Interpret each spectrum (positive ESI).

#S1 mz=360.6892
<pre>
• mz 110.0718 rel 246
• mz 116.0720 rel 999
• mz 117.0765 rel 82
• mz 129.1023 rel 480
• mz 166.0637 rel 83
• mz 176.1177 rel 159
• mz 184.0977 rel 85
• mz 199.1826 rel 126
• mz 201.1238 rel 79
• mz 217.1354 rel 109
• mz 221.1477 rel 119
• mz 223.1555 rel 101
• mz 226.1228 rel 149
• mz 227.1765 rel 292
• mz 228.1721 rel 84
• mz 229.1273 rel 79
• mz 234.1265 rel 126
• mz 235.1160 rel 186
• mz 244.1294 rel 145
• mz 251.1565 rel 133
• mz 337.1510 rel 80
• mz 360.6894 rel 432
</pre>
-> By mass alone: 116.0720 C5H10NO2+. RT 1.7 min.

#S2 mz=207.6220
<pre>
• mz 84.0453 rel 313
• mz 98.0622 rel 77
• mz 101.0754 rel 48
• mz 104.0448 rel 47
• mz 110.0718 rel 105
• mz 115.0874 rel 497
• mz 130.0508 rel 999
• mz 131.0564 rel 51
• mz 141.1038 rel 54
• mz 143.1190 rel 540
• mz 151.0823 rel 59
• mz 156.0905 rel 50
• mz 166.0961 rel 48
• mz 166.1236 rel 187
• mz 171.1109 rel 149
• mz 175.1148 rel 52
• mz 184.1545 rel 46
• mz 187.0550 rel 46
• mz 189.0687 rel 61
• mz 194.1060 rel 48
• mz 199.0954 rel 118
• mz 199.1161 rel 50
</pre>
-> No annotation. RT 1.7 min.

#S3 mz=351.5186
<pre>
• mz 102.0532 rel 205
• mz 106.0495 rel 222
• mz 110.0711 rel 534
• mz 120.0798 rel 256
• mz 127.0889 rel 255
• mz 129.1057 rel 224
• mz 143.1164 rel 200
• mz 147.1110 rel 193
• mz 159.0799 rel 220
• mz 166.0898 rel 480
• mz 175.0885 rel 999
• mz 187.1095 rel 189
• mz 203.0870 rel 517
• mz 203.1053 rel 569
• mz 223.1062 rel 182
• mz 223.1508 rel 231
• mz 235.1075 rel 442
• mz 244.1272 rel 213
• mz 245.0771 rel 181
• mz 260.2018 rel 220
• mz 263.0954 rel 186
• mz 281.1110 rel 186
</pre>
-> By mass alone: 147.1110 C6H15N2O2+, 106.0495 C3H8NO3+, 102.0532 C4H8NO2+. RT 1.8 min.

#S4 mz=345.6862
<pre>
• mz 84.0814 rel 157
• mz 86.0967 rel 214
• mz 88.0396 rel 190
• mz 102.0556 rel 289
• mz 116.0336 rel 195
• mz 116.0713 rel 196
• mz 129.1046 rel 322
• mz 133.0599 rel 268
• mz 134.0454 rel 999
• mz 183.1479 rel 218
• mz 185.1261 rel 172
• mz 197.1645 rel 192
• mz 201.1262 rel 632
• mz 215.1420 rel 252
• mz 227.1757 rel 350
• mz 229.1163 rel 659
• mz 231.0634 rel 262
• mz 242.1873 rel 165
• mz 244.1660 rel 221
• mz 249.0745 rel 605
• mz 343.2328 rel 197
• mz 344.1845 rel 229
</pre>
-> By mass alone: 116.0713 C5H10NO2+, 116.0336 C4H6NO3+, 102.0556 C4H8NO2+, 88.0396 C3H6NO2+, 86.0967 C5H12N+, 84.0814 C5H10N+. Often a marker: 86.0967 (leucine or isoleucine immonium), 84.0814 (lysine or pipecolate immonium); isomers are possible. RT 1.8 min.

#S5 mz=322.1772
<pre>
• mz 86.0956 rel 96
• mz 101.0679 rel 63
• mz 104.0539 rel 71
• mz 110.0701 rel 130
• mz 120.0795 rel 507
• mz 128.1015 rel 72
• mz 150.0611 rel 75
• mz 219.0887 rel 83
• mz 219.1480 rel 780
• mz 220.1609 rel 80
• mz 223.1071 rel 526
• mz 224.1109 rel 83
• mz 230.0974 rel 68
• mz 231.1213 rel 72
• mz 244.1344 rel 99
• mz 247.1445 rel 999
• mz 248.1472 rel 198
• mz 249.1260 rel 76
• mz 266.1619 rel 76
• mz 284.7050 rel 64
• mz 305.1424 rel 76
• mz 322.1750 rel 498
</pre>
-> [M+H]+ of C16H23N3O4; a weak lead is Val-Phe-Gly, CC(C)C(N)C(=O)NC(Cc1ccccc1)C(=O)NCC(=O)O or something close to it. This scan alone may not settle the call. Estimated probability 0.60. RT 1.8 min.
Ranked candidates for C16H23N3O4 [M+H]+: Val-Phe-Gly, CC(C)C(N)C(=O)NC(Cc1ccccc1)C(=O)NCC(=O)O (0.60); none of these (0.40)
Peaks: 322.1750: C16H24N3O4+ (precursor); 247.1445: C14H19N2O2+ (loss of C2H5NO2); 244.1344: C15H18NO2+ (loss of CH6N2O2); 223.1071: C11H15N2O3+ (loss of C5H9NO); 219.1480: C13H19N2O+; 120.0795: C8H10N+; 110.0701: C5H8N3+; 86.0956: C5H12N+

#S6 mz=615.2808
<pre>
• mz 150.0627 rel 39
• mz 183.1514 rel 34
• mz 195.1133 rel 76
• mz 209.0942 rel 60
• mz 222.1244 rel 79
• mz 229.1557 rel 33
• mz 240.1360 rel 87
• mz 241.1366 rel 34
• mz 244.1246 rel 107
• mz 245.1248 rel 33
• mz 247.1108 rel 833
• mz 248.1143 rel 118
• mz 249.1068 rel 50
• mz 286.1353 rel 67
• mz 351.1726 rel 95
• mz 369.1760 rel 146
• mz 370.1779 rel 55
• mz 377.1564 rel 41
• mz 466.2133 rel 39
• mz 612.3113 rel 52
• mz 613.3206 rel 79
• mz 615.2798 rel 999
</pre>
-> Ion C26H43N6O9S+, likely [M+H]+ of C26H42N6O9S; structure open. Likely class: Polypeptides. Estimated probability 0.89. RT 1.8 min.
Ranked candidates for C26H42N6O9S [M+H]+: CSCCC(NC(=O)C1CCCN1C(=O)C(CCC(=O)O)NC(=O)C(CCCCN)NC(=O)C1CCC(=O)N1)C(=O)O (in silico) (0.21); none of these (0.79)
Peaks: 615.2798: C26H43N6O9S+ (precursor); 195.1133: C10H15N2O2+

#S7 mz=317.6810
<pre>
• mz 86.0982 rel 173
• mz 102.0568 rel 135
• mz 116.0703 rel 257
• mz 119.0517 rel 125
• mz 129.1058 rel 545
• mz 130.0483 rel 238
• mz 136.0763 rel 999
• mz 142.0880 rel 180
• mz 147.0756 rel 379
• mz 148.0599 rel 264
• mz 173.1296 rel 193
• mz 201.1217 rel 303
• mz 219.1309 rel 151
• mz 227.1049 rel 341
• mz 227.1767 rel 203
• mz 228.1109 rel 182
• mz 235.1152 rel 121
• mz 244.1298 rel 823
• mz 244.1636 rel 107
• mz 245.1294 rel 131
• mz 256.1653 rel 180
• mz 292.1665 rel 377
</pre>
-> By mass alone: 116.0703 C5H10NO2+, 86.0982 C5H12N+. Often a marker: 86.0982 (leucine or isoleucine immonium); isomers are possible. RT 1.8 min.

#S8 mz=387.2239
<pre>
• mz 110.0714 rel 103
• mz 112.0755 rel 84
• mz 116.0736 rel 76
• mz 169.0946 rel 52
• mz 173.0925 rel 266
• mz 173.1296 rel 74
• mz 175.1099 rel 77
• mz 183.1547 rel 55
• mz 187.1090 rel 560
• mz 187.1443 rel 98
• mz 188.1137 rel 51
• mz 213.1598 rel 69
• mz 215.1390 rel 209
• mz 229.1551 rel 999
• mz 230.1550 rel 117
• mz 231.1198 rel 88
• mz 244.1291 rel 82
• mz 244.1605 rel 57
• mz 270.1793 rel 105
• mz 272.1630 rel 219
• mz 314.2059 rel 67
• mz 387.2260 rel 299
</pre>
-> Ion C17H31N4O6+, likely [M+H]+ of C17H30N4O6; structure open. Estimated probability 0.83. RT 1.8 min.
Peaks: 387.2260: C17H31N4O6+ (precursor); 314.2059: C15H28N3O4+ (loss of C2H3NO2); 270.1793: C13H24N3O3+; 244.1291: C10H18N3O4+; 231.1198: C11H19O5+; 230.1550: C15H20NO+; 229.1551: C11H21N2O3+; 215.1390: C10H19N2O3+; 213.1598: C11H21N2O2+; 187.1443: C9H19N2O2+; 187.1090: C8H15N2O3+; 173.1296: C8H17N2O2+; 173.0925: C7H13N2O3+; 112.0755: C6H10NO+; 110.0714: C5H8N3+

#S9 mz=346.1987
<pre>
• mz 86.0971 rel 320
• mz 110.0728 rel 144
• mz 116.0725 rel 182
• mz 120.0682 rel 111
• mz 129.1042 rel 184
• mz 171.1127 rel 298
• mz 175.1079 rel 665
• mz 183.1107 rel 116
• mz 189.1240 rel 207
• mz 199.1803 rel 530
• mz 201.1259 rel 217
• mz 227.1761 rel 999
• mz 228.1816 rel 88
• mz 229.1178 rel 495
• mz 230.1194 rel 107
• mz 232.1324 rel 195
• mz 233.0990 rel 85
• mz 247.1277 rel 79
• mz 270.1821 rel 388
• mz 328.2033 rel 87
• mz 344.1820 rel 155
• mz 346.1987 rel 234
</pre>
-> Best ion formula, uncertain: C15H28N3O6+. The call may need more than this one scan. Estimated probability 0.59. RT 1.8 min.
Ranked candidates for C15H27N3O6 [M+H]+: Leu-Val-Asp, CC(C)CC(N)C(=O)NC(C(=O)NC(CC(=O)O)C(=O)O)C(C)C (0.21); Ile-Val-Asp, CCC(C)C(N)C(=O)NC(C(=O)NC(CC(=O)O)C(=O)O)C(C)C (0.05); none of these (0.74)
Peaks: 346.1987: C15H28N3O6+ (precursor); 270.1821: C13H24N3O3+ (loss of C2H4O3); 247.1277: C10H19N2O5+ (loss of C5H9NO); 233.0990: C10H17O6+; 232.1324: C14H18NO2+; 229.1178: C10H17N2O4+; 227.1761: C12H23N2O2+; 201.1259: C14H17O+; 199.1803: C11H23N2O+; 189.1240: C8H17N2O3+; 183.1107: C9H15N2O2+; 175.1079: C7H15N2O3+; 171.1127: C8H15N2O2+; 86.0971: C5H12N+

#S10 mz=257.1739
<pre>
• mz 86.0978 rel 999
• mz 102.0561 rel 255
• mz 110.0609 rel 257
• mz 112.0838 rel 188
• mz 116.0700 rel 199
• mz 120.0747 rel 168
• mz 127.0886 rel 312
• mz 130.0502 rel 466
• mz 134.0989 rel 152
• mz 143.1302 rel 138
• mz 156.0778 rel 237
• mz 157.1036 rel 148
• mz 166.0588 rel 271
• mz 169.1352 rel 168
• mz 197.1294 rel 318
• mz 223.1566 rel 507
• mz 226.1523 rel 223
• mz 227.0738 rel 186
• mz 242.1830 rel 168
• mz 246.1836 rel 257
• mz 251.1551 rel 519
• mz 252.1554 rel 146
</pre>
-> By mass alone: 86.0978 C5H12N+. Often a marker: 86.0978 (leucine or isoleucine immonium); isomers are possible. RT 1.8 min.

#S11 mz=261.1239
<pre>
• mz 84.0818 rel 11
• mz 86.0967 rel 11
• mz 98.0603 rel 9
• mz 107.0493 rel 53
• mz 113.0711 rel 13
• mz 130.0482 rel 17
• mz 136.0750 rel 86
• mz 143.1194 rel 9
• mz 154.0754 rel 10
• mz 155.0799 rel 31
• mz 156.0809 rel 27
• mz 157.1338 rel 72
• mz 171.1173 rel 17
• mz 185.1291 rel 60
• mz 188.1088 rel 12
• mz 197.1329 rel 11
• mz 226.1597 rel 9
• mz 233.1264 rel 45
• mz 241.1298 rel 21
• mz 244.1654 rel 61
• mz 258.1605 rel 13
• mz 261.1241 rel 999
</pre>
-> [M+H]+ of C14H16N2O3; a weak lead is cyclo(tyrosyl-prolyl), O=C1NC(Cc2ccc(O)cc2)C(=O)N2CCCC12 or something close to it. Estimated probability 0.58. RT 1.9 min.
Ranked candidates for C14H16N2O3 [M+H]+: cyclo(tyrosyl-prolyl), O=C1NC(Cc2ccc(O)cc2)C(=O)N2CCCC12 (0.58); O=C1NC(C2CC2)C(=O)NC1Cc1ccc(O)cc1 (0.04); none of these (0.38)
Peaks: 261.1241: C14H17N2O3+ (precursor); 233.1264: C13H17N2O2+ (loss of CO); 188.1088: C12H14NO+ (loss of C2H3NO2); 171.1173: C13H15+ (loss of CH2N2O3); 156.0809: C11H10N+; 155.0799: C7H11N2O2+; 136.0750: C8H10NO+; 130.0482: C5H8NO3+; 113.0711: C5H9N2O+; 107.0493: C7H7O+; 98.0603: C5H8NO+; 86.0967: C5H12N+; 84.0818: C5H10N+

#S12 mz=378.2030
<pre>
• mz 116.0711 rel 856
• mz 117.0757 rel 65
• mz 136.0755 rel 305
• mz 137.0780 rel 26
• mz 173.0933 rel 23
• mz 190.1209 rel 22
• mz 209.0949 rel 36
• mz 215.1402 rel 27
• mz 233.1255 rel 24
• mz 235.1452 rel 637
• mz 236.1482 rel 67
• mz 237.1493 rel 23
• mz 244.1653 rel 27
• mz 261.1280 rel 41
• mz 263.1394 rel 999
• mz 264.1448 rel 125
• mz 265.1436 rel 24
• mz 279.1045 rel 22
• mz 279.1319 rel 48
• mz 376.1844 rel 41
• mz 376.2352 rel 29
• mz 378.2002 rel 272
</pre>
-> [M+H]+ of C19H27N3O5; a weak lead is Val-Tyr-Pro, CC(C)C(N)C(=O)NC(Cc1ccc(O)cc1)C(=O)N1CCCC1C(=O)O or something close to it. Estimated probability 0.50. RT 1.9 min.
Ranked candidates for C19H27N3O5 [M+H]+: Val-Tyr-Pro, CC(C)C(N)C(=O)NC(Cc1ccc(O)cc1)C(=O)N1CCCC1C(=O)O (0.13); Tyr-Val-Pro, CC(C)C(NC(=O)C(N)Cc1ccc(O)cc1)C(=O)N1CCCC1C(=O)O (0.04); none of these (0.83)
Peaks: 378.2002: C19H28N3O5+ (precursor); 279.1319: C14H19N2O4+ (loss of C5H9NO); 263.1394: C14H19N2O3+; 136.0755: C8H10NO+; 116.0711: C5H10NO2+

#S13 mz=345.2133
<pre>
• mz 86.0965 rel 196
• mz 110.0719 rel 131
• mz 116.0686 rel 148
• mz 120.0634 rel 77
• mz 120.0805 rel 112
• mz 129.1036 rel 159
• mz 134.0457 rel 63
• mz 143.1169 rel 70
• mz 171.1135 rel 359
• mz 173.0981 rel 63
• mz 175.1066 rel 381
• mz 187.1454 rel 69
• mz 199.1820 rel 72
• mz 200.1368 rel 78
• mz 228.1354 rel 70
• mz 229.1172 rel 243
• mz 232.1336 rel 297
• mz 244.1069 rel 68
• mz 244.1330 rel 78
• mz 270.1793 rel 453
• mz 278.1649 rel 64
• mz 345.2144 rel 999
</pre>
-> Neutral losses: C2H5NO2 to 270.1793. By mass alone: 129.1036 C6H13N2O+, 116.0686 C5H10NO2+, 86.0965 C5H12N+. Often a marker: 86.0965 (leucine or isoleucine immonium); isomers are possible. Formula candidates: C15H29N4O5+ (100% of fragment height). RT 1.9 min.

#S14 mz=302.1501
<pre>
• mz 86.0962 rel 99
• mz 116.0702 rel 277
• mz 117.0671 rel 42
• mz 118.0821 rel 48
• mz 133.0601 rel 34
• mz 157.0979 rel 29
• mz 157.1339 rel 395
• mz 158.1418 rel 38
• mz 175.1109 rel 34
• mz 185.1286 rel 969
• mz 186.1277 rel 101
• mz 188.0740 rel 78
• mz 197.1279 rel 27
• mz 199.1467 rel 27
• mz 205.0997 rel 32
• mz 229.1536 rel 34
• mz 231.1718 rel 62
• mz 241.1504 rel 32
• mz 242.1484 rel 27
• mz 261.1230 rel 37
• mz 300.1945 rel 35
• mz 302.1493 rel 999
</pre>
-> By mass alone: 116.0702 C5H10NO2+, 86.0962 C5H12N+. Formula candidates: C16H20N3O3+ (74% of fragment height). RT 2.0 min.

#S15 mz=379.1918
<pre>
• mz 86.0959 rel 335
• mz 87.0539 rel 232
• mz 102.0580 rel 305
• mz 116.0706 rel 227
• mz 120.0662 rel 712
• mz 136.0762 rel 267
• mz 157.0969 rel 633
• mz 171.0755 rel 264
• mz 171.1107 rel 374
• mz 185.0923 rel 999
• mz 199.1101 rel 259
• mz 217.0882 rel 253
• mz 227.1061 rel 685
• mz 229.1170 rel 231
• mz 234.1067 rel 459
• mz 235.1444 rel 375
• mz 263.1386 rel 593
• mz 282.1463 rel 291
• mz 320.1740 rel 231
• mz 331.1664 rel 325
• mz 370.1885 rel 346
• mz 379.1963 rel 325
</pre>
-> Best ion formula, uncertain: C16H28N4NaO5+. Another ion of the same compound would help confirm this. Estimated probability 0.66. RT 2.2 min.
Peaks: 379.1963: C16H28N4NaO5+ (precursor); 282.1463: C13H20N3O4+ (loss of C3H8NNaO); 235.1444: C13H19N2O2+; 217.0882: C5H14N4NaO4+; 136.0762: C8H10NO+; 120.0662: C4H10NO3+; 116.0706: C5H10NO2+; 87.0539: C3H7N2O+; 86.0959: C5H12N+

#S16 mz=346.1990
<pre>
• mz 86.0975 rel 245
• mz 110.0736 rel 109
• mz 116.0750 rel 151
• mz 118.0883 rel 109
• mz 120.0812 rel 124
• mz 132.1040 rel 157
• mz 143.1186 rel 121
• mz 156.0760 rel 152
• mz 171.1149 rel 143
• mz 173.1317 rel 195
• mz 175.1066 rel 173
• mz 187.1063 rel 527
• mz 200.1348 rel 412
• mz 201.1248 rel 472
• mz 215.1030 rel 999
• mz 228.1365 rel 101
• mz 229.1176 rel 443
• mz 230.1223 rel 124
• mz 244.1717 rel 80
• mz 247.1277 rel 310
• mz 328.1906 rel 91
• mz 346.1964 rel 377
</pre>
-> Ion C15H28N3O6+, likely [M+H]+ of C15H27N3O6; structure open. This scan alone may not settle the call. Estimated probability 0.89. RT 2.3 min.
Ranked candidates for C15H27N3O6 [M+H]+: Val-Asp-Leu, CC(C)CC(NC(=O)C(CC(=O)O)NC(=O)C(N)C(C)C)C(=O)O (0.06); Val-Asp-Ile, CCC(C)C(NC(=O)C(CC(=O)O)NC(=O)C(N)C(C)C)C(=O)O (0.05); Asp-Val-Leu, CC(C)CC(NC(=O)C(NC(=O)C(N)CC(=O)O)C(C)C)C(=O)O (0.03); none of these (0.86)
Peaks: 346.1964: C15H28N3O6+ (precursor); 247.1277: C10H19N2O5+ (loss of C5H9NO); 229.1176: C10H17N2O4+; 228.1365: C10H18N3O3+; 215.1030: C9H15N2O4+; 187.1063: C8H15N2O3+; 175.1066: C7H15N2O3+; 173.1317: C13H17+; 171.1149: C13H15+; 156.0760: C6H10N3O2+; 143.1186: C7H15N2O+; 120.0812: C8H10N+; 86.0975: C5H12N+

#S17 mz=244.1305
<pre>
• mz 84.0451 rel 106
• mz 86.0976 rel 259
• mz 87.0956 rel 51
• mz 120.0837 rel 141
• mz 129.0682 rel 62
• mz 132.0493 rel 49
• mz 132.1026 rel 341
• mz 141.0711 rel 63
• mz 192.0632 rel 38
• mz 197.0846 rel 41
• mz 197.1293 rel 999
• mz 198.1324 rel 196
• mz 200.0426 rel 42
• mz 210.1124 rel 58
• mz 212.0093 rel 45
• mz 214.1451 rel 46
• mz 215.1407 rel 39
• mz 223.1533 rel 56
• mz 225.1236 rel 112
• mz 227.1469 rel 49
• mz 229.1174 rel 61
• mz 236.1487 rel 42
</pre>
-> Best ion formula, uncertain: C10H18N3O4+. This scan alone may not settle the call. RT 2.3 min.

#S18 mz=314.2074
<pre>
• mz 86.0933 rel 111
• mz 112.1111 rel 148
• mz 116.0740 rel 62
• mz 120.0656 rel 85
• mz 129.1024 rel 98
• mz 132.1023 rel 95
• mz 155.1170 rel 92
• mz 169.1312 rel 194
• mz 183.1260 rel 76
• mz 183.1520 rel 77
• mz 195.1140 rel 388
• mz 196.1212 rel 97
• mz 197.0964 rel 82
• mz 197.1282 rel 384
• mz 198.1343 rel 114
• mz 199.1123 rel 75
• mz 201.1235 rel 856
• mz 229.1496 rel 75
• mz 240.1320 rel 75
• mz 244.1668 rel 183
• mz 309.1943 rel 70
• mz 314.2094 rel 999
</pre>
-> Best ion formula, uncertain: C15H28N3O4+. This scan alone may not settle the call. Estimated probability 0.85. RT 2.3 min.
Peaks: 314.2094: C15H28N3O4+ (precursor); 244.1668: C11H22N3O3+ (loss of C4H6O); 240.1320: C11H18N3O3+ (loss of C4H10O); 201.1235: C9H17N2O3+; 199.1123: C14H15O+; 197.1282: C10H17N2O2+; 195.1140: C10H15N2O2+; 155.1170: C8H15N2O+; 132.1023: C6H14NO2+; 129.1024: C6H13N2O+; 120.0656: C4H10NO3+; 112.1111: C7H14N+

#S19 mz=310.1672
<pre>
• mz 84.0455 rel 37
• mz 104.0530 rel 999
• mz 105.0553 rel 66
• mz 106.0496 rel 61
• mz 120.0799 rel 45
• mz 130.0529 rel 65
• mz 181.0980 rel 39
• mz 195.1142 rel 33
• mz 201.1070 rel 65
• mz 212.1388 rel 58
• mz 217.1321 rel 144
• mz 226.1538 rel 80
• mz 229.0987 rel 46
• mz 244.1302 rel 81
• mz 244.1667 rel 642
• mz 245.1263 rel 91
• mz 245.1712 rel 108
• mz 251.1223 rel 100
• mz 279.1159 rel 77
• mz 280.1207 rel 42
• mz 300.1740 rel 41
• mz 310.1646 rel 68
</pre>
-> Formula candidates: C13H28NO5S+ (63% of fragment height). RT 2.4 min.

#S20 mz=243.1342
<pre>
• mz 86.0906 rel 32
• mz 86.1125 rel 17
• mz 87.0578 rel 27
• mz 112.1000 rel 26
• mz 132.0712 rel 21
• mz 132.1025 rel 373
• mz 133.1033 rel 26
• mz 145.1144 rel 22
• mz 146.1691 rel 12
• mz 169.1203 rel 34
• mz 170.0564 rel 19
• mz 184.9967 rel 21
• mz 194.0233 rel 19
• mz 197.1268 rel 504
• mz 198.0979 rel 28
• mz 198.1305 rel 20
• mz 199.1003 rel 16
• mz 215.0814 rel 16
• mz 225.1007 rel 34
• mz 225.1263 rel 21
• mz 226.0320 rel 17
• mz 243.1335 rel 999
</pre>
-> Ion C11H19N2O4+, likely [M+H]+ of C11H18N2O4; structure open. Estimated probability 0.85. RT 2.4 min.
Ranked candidates for C11H18N2O4 [M+H]+: Pyroglutamylleucine, CC(C)CC(NC(=O)C1CCC(=O)N1)C(=O)O (0.35); 2-[(5-oxopyrrolidine-2-carbonyl)amino]hexanoic acid, CCCCC(NC(=O)C1CCC(=O)N1)C(=O)O (0.06); PyroglutamylIsoleucine, CCC(C)C(NC(=O)C1CCC(=O)N1)C(=O)O (0.05); none of these (0.54)
Peaks: 243.1335: C11H19N2O4+ (precursor); 197.1268: C10H17N2O2+ (loss of CH2O2); 169.1203: C10H17O2+ (loss of CH2N2O2); 132.1025: C6H14NO2+

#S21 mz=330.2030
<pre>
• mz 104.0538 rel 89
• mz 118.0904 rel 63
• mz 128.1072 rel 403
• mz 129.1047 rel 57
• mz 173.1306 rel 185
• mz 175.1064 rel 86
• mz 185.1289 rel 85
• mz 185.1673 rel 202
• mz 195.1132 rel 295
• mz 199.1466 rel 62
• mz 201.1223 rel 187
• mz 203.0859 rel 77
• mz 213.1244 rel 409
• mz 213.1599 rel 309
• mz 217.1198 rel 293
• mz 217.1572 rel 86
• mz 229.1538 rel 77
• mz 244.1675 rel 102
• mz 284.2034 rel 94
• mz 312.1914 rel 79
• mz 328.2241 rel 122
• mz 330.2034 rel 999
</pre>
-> Best ion formula, uncertain: C15H28N3O5+. Estimated probability 0.62. RT 2.4 min.
Peaks: 330.2034: C15H28N3O5+ (precursor); 312.1914: C15H26N3O4+ (loss of H2O); 244.1675: C11H22N3O3+ (loss of C4H6O2); 229.1538: C11H21N2O3+; 213.1599: C11H21N2O2+; 213.1244: C10H17N2O3+; 201.1223: C9H17N2O3+; 195.1132: C10H15N2O2+; 185.1289: C9H17N2O2+; 175.1064: C7H15N2O3+; 173.1306: C13H17+; 128.1072: C7H14NO+

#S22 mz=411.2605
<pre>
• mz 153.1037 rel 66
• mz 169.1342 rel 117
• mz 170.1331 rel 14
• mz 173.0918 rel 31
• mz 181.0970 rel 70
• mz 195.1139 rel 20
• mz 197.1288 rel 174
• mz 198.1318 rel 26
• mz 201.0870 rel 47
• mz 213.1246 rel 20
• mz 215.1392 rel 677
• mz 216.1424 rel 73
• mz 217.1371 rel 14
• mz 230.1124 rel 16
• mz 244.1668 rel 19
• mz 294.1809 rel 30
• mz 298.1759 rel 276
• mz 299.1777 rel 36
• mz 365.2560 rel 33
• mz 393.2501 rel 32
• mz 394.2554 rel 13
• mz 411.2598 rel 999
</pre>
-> Ion C20H35N4O5+, likely [M+H]+ of C20H34N4O5; structure open. Estimated probability 0.89. RT 2.5 min.
Peaks: 411.2598: C20H35N4O5+ (precursor); 393.2501: C20H33N4O4+ (loss of H2O); 365.2560: C19H33N4O3+ (loss of CH2O2); 298.1759: C14H24N3O4+; 294.1809: C15H24N3O3+; 215.1392: C10H19N2O3+; 201.0870: C8H13N2O4+; 197.1288: C10H17N2O2+; 181.0970: C9H13N2O2+; 173.0918: C7H13N2O3+; 169.1342: C9H17N2O+; 153.1037: C8H13N2O+

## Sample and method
Organism: Staphylococcus saprophyticus
MS platform: maXis
Sample metadata: extract: methanol; setting: healthy human skin isolate; material: bacterial culture supernatant extract; medium: Tryptic Soy Broth
Study: Staphylococcus healthy skin isolates
MassIVE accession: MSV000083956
